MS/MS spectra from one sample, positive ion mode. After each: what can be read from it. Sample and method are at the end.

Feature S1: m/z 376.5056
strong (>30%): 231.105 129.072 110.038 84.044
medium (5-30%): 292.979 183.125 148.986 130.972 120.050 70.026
Likely inorganic or metal-containing ion. This scan alone may not settle the call. Estimated probability 0.65. tR 3.4 min.

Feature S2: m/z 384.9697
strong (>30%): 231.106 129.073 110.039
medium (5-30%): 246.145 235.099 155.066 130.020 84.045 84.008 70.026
By mass alone: 84.045 C4H6NO+, 84.008 C3H2NO2+. Formula: undetermined. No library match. tR 3.5 min.

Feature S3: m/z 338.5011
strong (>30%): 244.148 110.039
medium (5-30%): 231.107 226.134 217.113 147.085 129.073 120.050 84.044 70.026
By mass alone: 84.044 C4H6NO+. Formula: undetermined. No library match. tR 3.5 min.

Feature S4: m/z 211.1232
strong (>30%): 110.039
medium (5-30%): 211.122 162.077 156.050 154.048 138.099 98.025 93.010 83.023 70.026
Formula: undetermined. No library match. tR 3.5 min.

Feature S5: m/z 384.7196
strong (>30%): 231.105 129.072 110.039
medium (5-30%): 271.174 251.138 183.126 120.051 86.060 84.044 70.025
By mass alone: 86.060 C4H8NO+, 84.044 C4H6NO+. Formula: undetermined. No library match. tR 3.5 min.

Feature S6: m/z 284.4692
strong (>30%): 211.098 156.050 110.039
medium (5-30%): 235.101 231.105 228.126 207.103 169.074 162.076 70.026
Formula: undetermined. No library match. tR 3.6 min.

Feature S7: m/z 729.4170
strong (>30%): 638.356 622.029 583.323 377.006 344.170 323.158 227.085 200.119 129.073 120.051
Formula: undetermined. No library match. tR 3.7 min.

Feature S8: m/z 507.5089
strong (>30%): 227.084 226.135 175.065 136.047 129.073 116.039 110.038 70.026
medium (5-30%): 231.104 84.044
By mass alone: 84.044 C4H6NO+. Formula: undetermined. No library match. tR 3.8 min.

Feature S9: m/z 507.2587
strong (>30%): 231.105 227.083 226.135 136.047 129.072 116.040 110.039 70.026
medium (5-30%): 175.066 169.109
Formula: undetermined. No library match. tR 3.8 min.

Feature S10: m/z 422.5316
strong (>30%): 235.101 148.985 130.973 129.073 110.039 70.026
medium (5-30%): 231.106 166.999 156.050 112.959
Likely inorganic or metal-containing ion. This scan alone may not settle the call. Estimated probability 0.78. tR 3.9 min.

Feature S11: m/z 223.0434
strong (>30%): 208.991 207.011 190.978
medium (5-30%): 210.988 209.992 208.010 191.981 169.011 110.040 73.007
Likely inorganic or metal-containing ion. This scan alone may not settle the call. Estimated probability 0.78. tR 4.0 min.

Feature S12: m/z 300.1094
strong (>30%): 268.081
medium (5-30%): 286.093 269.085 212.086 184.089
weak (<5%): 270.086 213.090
Formula candidates: C13H18NO7+, score 0.19. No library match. tR 4.1 min.

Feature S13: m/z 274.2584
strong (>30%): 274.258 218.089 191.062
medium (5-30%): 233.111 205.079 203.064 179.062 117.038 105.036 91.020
Formula: undetermined. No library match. tR 4.2 min.

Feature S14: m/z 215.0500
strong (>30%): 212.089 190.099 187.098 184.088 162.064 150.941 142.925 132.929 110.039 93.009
Formula: undetermined. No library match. tR 4.5 min.

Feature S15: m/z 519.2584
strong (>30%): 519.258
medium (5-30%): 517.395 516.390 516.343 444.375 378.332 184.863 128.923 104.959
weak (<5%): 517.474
Tentative composition C27H34F3N4O3+. This scan alone may not settle the call. tR 6.2 min.

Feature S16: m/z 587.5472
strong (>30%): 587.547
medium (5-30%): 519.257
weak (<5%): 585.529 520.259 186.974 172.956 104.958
Likely inorganic or metal-containing ion. This scan alone may not settle the call. Estimated probability 0.78. tR 7.3 min.

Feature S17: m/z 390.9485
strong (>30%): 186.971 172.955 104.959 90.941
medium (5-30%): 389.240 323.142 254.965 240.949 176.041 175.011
Likely inorganic or metal-containing ion. Estimated probability 0.80. tR 7.7 min.

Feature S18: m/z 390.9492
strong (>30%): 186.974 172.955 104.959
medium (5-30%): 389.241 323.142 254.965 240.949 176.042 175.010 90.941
Likely inorganic or metal-containing ion. Estimated probability 0.80. tR 8.0 min.

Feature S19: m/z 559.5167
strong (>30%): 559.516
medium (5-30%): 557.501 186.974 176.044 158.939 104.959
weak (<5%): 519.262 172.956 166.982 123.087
Likely inorganic or metal-containing ion. This scan alone may not settle the call. Estimated probability 0.78. tR 8.1 min.

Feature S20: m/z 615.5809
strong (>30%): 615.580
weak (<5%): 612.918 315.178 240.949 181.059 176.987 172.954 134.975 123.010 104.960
Likely inorganic or metal-containing ion. Estimated probability 0.65. tR 8.9 min.

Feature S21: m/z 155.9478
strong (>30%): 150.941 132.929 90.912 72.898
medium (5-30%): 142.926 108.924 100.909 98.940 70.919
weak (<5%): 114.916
Likely inorganic or metal-containing ion. Estimated probability 0.80. tR 9.5 min.

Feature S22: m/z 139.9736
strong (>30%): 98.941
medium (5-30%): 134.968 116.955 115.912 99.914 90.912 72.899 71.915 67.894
Likely inorganic or metal-containing ion. Estimated probability 0.80. tR 9.5 min.

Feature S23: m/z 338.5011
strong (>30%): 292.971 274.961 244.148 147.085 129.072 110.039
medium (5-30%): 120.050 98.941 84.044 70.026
By mass alone: 84.044 C4H6NO+. Formula: undetermined. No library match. tR 9.7 min.

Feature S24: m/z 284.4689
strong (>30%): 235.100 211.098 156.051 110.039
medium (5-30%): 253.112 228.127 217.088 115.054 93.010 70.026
Formula: undetermined. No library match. tR 9.7 min.

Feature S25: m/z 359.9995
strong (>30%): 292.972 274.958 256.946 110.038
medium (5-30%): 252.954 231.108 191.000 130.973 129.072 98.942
Likely inorganic or metal-containing ion. This scan alone may not settle the call. Estimated probability 0.77. tR 9.7 min.

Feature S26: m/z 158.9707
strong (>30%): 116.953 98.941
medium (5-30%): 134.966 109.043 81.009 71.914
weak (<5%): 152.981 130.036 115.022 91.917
Likely inorganic or metal-containing ion. Estimated probability 0.80. tR 9.8 min.

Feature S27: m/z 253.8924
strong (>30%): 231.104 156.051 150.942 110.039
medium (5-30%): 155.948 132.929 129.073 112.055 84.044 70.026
Formula: undetermined. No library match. tR 9.9 min.

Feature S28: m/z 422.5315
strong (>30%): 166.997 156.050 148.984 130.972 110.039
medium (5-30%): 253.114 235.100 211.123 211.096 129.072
Likely inorganic or metal-containing ion. This scan alone may not settle the call. Estimated probability 0.78. tR 9.9 min.

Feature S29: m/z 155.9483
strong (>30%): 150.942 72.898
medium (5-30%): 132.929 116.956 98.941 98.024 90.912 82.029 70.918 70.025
Likely inorganic or metal-containing ion. Estimated probability 0.80. tR 10.0 min.

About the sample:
Acquired on: impact HD
This injection: run type: pooled QC
Dataset: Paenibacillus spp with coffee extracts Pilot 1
Tags: Paenibacillus, Coffee
MassIVE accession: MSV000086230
